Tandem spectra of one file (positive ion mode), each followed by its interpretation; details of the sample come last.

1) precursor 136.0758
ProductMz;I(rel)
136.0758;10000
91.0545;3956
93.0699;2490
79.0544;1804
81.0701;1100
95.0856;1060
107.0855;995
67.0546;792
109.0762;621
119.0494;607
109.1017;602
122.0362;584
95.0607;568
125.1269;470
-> Ion formula C8H10NO+; adduct and structure open. A better scan would help confirm this. (p = 0.98). Retention 202 s.
Peak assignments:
- m/z 67.0546 C5H7+ loss of C3H3NO
- m/z 79.0544 C6H7+ loss of C2H3NO
- m/z 81.0701 C6H9+ loss of C2HNO
- m/z 91.0545 C7H7+ loss of CH3NO
- m/z 93.0699 C7H9+ loss of HNCO
- m/z 119.0494 C8H7O+ loss of NH3
- m/z 136.0758 C8H10NO+ (precursor)

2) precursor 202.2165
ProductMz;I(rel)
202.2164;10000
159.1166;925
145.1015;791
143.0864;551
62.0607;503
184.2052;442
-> Best ion formula, uncertain: C12H28NO+. Retention 261 s.

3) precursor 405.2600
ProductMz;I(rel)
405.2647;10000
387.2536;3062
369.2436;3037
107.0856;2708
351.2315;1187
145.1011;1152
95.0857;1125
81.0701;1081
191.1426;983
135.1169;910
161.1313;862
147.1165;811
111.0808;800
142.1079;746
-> Small ions: 147.1165 C11H15+, 145.1011 C11H13+, 135.1169 C10H15+, 111.0808 C7H11O+, 107.0856 C8H11+, 95.0857 C7H11+, 81.0701 C6H9+. Formula: undetermined. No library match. Retention 263 s.

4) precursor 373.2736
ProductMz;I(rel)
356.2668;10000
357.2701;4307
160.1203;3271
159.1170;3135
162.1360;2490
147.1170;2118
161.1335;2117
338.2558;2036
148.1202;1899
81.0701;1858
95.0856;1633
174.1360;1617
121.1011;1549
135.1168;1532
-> Best ion formula, uncertain: C24H37O3+. May be an in-source fragment. Some main peaks are unassigned, so the spectrum may be mixed. Retention 270 s.

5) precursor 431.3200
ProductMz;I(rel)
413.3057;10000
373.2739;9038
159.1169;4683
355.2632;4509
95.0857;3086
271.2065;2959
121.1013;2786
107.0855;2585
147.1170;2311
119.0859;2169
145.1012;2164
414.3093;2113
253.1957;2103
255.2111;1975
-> Small ions: 159.1169 C12H15+, 147.1170 C11H15+, 145.1012 C11H13+, 121.1013 C9H13+, 119.0859 C9H11+, 107.0855 C8H11+, 95.0857 C7H11+. Formula: undetermined. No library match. Retention 313 s.

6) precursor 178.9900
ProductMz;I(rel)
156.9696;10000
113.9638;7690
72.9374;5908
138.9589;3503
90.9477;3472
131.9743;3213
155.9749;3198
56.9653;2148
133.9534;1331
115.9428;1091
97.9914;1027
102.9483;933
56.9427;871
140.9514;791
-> Reads as inorganic or metal-containing ion. (p = 0.80). Retention 716 s.

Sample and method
Organism: Rattus
MS platform: Q Exactive
Preparation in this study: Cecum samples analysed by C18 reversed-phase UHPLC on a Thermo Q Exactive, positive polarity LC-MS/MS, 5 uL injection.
Material: cecum
Method: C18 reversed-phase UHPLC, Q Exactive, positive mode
Study: SEED - Rat Cecum
Keywords: SEED, CMI, rat, cecum
Repository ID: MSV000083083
